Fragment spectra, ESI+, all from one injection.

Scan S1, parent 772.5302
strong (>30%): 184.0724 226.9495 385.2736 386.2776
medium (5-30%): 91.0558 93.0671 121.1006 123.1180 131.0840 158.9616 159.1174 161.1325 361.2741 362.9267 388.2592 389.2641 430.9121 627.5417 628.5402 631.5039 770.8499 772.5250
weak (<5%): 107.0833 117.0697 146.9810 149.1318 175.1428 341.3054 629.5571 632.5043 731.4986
Ion formula probably C45H75NO7P+. Class: Glycerophospholipids. Retention time: 595 s.

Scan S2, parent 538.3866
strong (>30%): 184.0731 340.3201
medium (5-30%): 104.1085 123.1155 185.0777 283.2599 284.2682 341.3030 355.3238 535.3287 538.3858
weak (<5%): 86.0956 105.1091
Fragment formulas: 340.3201 C21H42NO2+, 184.0731 C5H15NO4P+. Tentatively the lipid LPC 19:0 (C27H56NO7P, [M+H]+). Retention time: 443 s.

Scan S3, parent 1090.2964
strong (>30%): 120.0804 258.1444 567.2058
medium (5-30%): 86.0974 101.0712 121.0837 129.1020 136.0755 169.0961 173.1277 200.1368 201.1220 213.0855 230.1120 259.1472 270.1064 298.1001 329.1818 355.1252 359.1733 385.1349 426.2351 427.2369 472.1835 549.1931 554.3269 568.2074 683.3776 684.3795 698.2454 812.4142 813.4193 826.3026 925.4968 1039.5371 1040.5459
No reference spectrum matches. Formula: undetermined. Fragments with one fitting formula: 120.0804 C8H10N+, 101.0712 C4H9N2O+, 86.0974 C5H12N+. Retention time: 302 s.

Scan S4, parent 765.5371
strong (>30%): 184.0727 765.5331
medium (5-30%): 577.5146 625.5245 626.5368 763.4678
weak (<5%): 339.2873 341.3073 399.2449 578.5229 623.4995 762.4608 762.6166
Assigned ions: 625.5245 C33H74N2O6P+, 184.0727 C5H15NO4P+. Likely formula C39H74NO10P ([M+NH4]+, ion C39H78N2O10P+). Retention time: 468 s.

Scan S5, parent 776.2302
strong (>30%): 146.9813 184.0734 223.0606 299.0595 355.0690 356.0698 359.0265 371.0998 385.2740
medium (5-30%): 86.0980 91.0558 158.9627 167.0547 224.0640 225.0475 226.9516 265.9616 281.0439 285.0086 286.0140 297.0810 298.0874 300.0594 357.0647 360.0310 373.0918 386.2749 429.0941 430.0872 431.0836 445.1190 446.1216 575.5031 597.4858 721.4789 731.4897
Likely siloxane background ion. Retention time: 599 s.

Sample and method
Organism: Mus musculus
Instrument: impact
Preparation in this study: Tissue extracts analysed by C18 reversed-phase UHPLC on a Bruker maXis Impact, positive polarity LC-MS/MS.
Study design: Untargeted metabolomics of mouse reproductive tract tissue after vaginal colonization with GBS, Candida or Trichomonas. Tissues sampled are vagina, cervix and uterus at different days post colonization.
Material: cervix
Treatment: Candida colonization
Method: C18 RP-UHPLC positive maXis Impact
